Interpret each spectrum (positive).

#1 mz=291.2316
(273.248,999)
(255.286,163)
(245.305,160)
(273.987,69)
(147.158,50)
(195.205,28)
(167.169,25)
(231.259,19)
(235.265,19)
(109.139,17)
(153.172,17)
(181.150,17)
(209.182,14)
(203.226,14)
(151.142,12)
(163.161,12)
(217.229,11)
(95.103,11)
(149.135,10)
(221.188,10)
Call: Ion formula C19H31O2+; adduct and structure open. A better scan would help confirm this. Much of the strong signal is not assigned to this ion. Elutes at 19.3 min.

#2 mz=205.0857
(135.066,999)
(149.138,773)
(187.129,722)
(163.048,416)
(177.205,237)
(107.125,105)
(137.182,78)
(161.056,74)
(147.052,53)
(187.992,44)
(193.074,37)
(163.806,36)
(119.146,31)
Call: Ion formula C12H13O3+; adduct and structure open. A better scan would help confirm this. Much of the strong signal is not assigned to this ion. Elutes at 19.6 min.

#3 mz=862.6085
(255.231,999) = C16H31O2+
(133.085,129) = C6H13O3+
(177.111,23)
(207.997,15)
(299.257,10)
Call: [M+NH4]+ of C42H84O16; a weak lead is CCCCCCCCCCCCCC(=O)OCCOCCOCCOCCOCCOCCOCCOCCOCCOCCOCCOCCOCCOCCO or something close to it. Estimated probability 0.52. Elutes at 19.7 min.
Structure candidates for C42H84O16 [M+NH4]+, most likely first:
CCCCCCCCCCCCCC(=O)OCCOCCOCCOCCOCCOCCOCCOCCOCCOCCOCCOCCOCCOCCO (48%)
something else (52%)

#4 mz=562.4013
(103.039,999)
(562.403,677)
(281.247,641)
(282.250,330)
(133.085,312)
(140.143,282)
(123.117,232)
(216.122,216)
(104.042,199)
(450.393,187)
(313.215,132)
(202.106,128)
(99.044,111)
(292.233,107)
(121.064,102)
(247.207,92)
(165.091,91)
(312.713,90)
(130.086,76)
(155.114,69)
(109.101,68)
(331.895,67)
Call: Low-mass fragments fit 140.143 C9H18N+, 123.117 C9H15+, 109.101 C8H13+, 103.039 C4H7O3+. Formula: undetermined. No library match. Elutes at 19.7 min.

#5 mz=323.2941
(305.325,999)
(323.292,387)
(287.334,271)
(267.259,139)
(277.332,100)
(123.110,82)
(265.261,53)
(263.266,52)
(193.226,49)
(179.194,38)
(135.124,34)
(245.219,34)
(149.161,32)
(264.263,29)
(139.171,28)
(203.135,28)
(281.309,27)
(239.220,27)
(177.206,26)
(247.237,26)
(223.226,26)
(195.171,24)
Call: Ion formula C21H39O2+; adduct and structure open. A better scan would help confirm this. Much of the strong signal is not assigned to this ion. Elutes at 19.8 min.

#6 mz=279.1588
(149.023,999) = C8H5O3+ loss of C8H18O
(138.091,59)
(95.085,49) = C7H11+ loss of C9H12O4
(261.221,46)
(109.101,44) = C8H13+ loss of C8H10O4
(139.094,41)
(123.117,39)
(121.101,33)
(149.132,23)
(223.169,22)
(195.137,21)
(137.096,21)
(151.148,21)
(135.117,20)
(139.112,20)
(97.101,20)
(137.132,19)
(243.209,19)
(163.148,17)
(151.111,16)
(209.152,16)
(251.254,15)
Call: Likely formula C16H22O4 ([M+H]+, ion C16H23O4+). Estimated probability 0.95. Elutes at 19.8 min.
Structure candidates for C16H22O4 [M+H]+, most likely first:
Dibutyl phthalate, CCCCOC(=O)c1ccccc1C(=O)OCCCC (30%)
Diisobutyl phthalate, CC(C)COC(=O)c1ccccc1C(=O)OCC(C)C (7%)
MEHP, CCCCC(CC)COC(=O)c1ccccc1C(=O)O (5%)
something else (58%)

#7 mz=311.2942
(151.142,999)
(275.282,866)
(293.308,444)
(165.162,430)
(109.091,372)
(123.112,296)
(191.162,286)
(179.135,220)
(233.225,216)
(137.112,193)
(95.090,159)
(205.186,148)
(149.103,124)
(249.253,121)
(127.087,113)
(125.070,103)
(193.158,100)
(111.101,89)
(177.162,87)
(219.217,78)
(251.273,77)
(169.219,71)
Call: Tentative composition C20H39O2+. Much of the strong signal is not assigned to this ion. Elutes at 19.9 min.

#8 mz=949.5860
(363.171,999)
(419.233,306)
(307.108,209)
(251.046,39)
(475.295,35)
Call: Tentative composition C56H87O8P2+. Estimated probability 0.68. Elutes at 20.0 min.
Structure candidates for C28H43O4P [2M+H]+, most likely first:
bis(2,4-ditert-butylphenyl) hydrogen phosphate, CC(C)(C)c1ccc(OP(=O)(O)Oc2ccc(C(C)(C)C)cc2C(C)(C)C)c(C(C)(C)C)c1 (30%)
something else (70%)

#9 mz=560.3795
(103.039,999) = C4H7O3+
(291.231,292) = C19H31O2+
(165.090,233) = C10H13O2+
(247.205,132) = C17H27O+
(121.064,117) = C8H9O+
(133.086,109) = C6H13O3+
(209.116,108) = C12H17O3+
(147.065,103) = C6H11O4+
(235.117,101) = C10H19O6+
(560.379,80) = precursor
(417.211,69) = C20H33O9+ loss of C9H21N
(147.080,45) = C10H11O+
(305.247,42) = C20H33O2+
(191.091,36)
(335.257,27)
(177.112,25)
(403.232,19)
(273.221,16)
(149.096,16)
(167.106,15)
(253.143,15)
(261.221,15)
Call: [M+NH4]+ of C29H50O9; a weak lead is CCCCCCCCCc1ccc(OCCOCCOCCOCCOCCOCCOCC(=O)O)cc1 or something close to it. Estimated probability 0.50. Elutes at 20.0 min.
Structure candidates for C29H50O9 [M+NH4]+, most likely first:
CCCCCCCCCc1ccc(OCCOCCOCCOCCOCCOCCOCC(=O)O)cc1 (10%)
CCC(C)CCC(CC)c1ccc(OCCOCCOCCOCCOCCOCCOCC(=O)O)cc1 (6%)
something else (84%)

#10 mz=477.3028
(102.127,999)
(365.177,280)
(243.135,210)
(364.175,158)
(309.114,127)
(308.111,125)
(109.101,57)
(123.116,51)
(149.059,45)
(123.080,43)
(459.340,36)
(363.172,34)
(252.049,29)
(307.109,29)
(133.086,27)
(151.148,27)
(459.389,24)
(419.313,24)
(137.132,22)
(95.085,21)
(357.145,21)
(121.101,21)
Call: Low-mass fragments fit 123.116 C9H15+, 109.101 C8H13+, 102.127 C6H16N+. Formula: undetermined. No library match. Elutes at 20.1 min.

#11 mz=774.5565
(255.231,999) = C16H31O2+
(133.086,121) = C6H13O3+
(177.111,24)
(184.073,17)
(299.257,12)
Call: [M+NH4]+ of C38H76O14; a weak lead is CCCCCCCCCCCCCC(=O)OCCOCCOCCOCCOCCOCCOCCOCCOCCOCCOCCOCCO or something close to it. Estimated probability 0.51. Elutes at 20.1 min.
Structure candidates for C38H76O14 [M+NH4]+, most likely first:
CCCCCCCCCCCCCC(=O)OCCOCCOCCOCCOCCOCCOCCOCCOCCOCCOCCOCCO (33%)
something else (67%)

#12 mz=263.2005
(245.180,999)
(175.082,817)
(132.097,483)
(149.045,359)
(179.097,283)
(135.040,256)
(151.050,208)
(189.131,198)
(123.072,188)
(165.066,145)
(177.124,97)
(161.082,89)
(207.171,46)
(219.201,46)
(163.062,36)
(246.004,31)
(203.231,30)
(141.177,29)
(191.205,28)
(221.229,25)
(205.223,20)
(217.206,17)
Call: Tentative composition C17H27O2+. A better scan would help confirm this. Much of the strong signal is not assigned to this ion. Elutes at 20.5 min.

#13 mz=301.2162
(217.122,999) = C14H17O2+ loss of C6H12
(301.215,716) = precursor
(189.090,264) = C12H13O2+ loss of C8H16
(188.083,93)
(216.114,35)
(149.059,26)
(215.106,13)
(283.205,12)
(140.143,11)
Call: Likely formula C20H28O2 ([M+H]+, ion C20H29O2+). Estimated probability 0.86. Elutes at 20.6 min.

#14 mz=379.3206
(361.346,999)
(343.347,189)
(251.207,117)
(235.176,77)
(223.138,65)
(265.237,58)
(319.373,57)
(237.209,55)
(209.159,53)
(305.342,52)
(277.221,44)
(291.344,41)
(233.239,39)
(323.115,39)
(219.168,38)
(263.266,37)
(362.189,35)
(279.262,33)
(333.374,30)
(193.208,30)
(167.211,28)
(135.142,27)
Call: Ion formula C24H43O3+; adduct and structure open. A better scan would help confirm this. Much of the strong signal is not assigned to this ion. Elutes at 20.6 min.

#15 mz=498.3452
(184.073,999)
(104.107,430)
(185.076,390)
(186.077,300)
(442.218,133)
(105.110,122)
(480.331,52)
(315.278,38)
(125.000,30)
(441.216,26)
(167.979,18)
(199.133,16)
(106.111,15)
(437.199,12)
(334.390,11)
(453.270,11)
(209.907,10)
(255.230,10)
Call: Ion formula C24H51NO7P+; adduct and structure open. Class: Glycerophospholipids. The selected precursor is its M+2 isotope peak. Estimated probability 0.93. Elutes at 20.7 min.

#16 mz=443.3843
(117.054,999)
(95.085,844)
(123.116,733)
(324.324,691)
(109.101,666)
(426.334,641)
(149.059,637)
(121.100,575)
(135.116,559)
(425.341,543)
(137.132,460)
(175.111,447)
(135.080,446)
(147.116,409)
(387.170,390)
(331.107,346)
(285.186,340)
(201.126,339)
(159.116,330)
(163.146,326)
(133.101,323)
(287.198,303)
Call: Low-mass fragments fit 137.132 C10H17+, 135.116 C10H15+, 133.101 C10H13+, 123.116 C9H15+, 117.054 C5H9O3+, 95.085 C7H11+. Candidate ion formulas, none certain: C25H51N2O4+, score 0.28. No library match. Elutes at 20.8 min.

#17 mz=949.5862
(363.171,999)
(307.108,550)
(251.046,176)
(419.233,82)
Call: Tentative composition C56H87O8P2+. Estimated probability 0.68. Elutes at 21.1 min.
Structure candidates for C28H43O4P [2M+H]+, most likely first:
bis(2,4-ditert-butylphenyl) hydrogen phosphate, CC(C)(C)c1ccc(OP(=O)(O)Oc2ccc(C(C)(C)C)cc2C(C)(C)C)c(C(C)(C)C)c1 (30%)
something else (70%)

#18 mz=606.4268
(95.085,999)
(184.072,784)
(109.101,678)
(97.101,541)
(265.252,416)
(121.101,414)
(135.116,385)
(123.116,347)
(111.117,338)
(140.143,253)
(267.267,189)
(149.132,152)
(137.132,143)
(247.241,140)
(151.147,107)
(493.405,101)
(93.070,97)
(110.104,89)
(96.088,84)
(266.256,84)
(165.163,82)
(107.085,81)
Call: Low-mass fragments fit 149.132 C11H17+, 140.143 C9H18N+, 135.116 C10H15+, 123.116 C9H15+, 121.101 C9H13+, 111.117 C8H15+, 109.101 C8H13+, 107.085 C8H11+, 97.101 C7H13+, 95.085 C7H11+, 93.070 C7H9+. Candidate ion formulas, none certain: C35H61NO5P+, score 0.09. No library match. Elutes at 21.3 min.

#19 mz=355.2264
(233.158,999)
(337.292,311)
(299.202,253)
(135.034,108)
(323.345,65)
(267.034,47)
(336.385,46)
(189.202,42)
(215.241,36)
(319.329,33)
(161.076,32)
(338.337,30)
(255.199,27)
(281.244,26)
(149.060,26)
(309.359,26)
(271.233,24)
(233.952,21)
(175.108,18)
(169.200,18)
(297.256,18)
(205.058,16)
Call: Ion formula C23H31O3+; adduct and structure open. A better scan would help confirm this. Much of the strong signal is not assigned to this ion. Elutes at 21.5 min.

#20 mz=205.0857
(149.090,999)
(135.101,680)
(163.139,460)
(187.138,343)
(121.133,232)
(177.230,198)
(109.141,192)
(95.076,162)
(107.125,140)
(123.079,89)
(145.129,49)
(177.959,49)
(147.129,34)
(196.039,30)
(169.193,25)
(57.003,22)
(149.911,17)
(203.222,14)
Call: Ion formula C12H13O3+; adduct and structure open. A better scan would help confirm this. Much of the strong signal is not assigned to this ion. Elutes at 21.7 min.

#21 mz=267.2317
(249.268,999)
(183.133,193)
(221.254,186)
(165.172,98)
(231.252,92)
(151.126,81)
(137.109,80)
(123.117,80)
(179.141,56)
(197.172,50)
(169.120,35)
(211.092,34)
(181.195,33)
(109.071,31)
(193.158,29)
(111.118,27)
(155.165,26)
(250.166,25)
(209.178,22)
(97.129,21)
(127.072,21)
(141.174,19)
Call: Ion formula C17H31O2+; adduct and structure open. A better scan would help confirm this. Much of the strong signal is not assigned to this ion. Elutes at 21.8 min.

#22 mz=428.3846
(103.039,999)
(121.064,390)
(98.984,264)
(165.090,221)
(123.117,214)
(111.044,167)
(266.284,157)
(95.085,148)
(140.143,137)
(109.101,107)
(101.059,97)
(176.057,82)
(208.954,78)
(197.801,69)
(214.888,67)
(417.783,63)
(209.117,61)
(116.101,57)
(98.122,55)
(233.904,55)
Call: Low-mass fragments fit 140.143 C9H18N+, 123.117 C9H15+, 109.101 C8H13+, 103.039 C4H7O3+, 95.085 C7H11+. Candidate ion formulas, none certain: C24H50N3O3+, score 0.09. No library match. Elutes at 21.8 min.

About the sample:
Species: Homo sapiens
Acquired on: LTQ Orbitrap Velos
Study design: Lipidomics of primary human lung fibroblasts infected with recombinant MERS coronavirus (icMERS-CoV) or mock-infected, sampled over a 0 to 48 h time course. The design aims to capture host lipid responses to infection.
This injection: method: lipidomics LC-MS/MS, HSST3 column, positive mode; time: 24 h; treatment: icMERS-CoV infection; material: primary lung fibroblasts
Dataset: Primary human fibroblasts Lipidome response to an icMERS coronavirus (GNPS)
